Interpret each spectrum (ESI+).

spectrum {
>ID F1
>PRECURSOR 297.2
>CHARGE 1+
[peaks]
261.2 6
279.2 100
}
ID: Ion formula probably C18H33O3+. A better scan would help confirm this. tR 4751 s. Collision energy 35.

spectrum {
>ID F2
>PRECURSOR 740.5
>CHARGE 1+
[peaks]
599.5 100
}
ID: Ion formula probably C41H75NO8P+. A better scan would help confirm this. tR 4874 s. Collision energy 35.

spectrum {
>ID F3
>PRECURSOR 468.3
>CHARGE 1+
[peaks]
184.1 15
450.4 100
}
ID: Ion formula probably C22H47NO7P+. tR 4779 s. Collision energy 35.

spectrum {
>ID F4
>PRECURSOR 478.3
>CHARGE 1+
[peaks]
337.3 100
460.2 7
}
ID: Ion formula probably C23H45NO7P+. A better scan would help confirm this. tR 4765 s. Collision energy 35.

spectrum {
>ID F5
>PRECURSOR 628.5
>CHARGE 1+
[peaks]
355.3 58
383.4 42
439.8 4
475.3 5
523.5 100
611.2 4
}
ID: Ion formula probably C37H74NO6+. A better scan would help confirm this. tR 4797 s. Collision energy 35.

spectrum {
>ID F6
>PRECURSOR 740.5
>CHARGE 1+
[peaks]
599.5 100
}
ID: A weak lead: PE 34:1, C39H76NO8P, [M+Na]+. This ion alone may not settle the call. tR 4723 s. Collision energy 35.

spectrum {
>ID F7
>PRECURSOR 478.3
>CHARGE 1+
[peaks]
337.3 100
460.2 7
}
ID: A weak lead: LPE 18:2, C23H44NO7P, [M+H]+. A better scan would help confirm this. tR 4763 s. Collision energy 35.

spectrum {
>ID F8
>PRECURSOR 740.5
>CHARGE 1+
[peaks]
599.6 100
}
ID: A weak lead: PE 34:1, C39H76NO8P, [M+Na]+. This ion alone may not settle the call. tR 4872 s. Collision energy 35.

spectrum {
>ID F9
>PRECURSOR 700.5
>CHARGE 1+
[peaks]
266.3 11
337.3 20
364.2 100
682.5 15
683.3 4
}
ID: Ion formula probably C39H75NO7P+. This ion alone may not settle the call. tR 4717 s. Collision energy 35.

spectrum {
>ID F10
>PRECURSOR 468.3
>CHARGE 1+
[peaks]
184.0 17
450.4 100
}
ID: Ion formula probably C22H47NO7P+. A better scan would help confirm this. tR 4800 s. Collision energy 35.

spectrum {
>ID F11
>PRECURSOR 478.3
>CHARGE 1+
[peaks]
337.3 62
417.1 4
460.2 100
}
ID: Ion formula probably C23H45NO7P+. A better scan would help confirm this. tR 4826 s. Collision energy 35.

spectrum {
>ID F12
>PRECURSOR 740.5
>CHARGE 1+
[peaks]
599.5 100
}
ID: Ion formula probably C41H75NO8P+. A better scan would help confirm this. tR 4773 s. Collision energy 35.

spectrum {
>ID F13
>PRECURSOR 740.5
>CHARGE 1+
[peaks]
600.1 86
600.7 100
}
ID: Ion formula probably C39H76NNaO8P+. This ion alone may not settle the call. tR 4717 s. Collision energy 35.

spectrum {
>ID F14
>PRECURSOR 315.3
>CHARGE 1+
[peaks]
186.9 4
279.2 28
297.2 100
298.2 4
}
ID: Ion formula probably C18H35O4+. A better scan would help confirm this. tR 4685 s. Collision energy 35.

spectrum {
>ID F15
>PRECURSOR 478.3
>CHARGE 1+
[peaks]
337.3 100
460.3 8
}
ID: Ion formula probably C23H45NO7P+. A better scan would help confirm this. tR 4762 s. Collision energy 35.

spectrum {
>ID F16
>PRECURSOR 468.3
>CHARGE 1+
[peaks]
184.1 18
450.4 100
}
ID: Ion formula probably C22H47NO7P+. A better scan would help confirm this. tR 4802 s. Collision energy 35.

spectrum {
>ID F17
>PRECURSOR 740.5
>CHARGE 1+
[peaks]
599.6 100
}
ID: Ion formula probably C41H75NO8P+. A better scan would help confirm this. tR 4769 s. Collision energy 35.

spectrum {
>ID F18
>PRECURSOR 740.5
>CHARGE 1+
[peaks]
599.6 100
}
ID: Ion formula probably C39H76NNaO8P+. This ion alone may not settle the call. tR 4719 s. Collision energy 35.

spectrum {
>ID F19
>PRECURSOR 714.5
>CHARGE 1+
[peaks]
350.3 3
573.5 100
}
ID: Ion formula probably C39H73NO8P+. tR 4678 s. Collision energy 35.

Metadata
Listed for the study as a whole: food metagenome, blank sample
Instrument: LTQ-FT (Thermo Fisher Scientific)
Sample: food: Cheeses (processed); organism: food metagenome
Study: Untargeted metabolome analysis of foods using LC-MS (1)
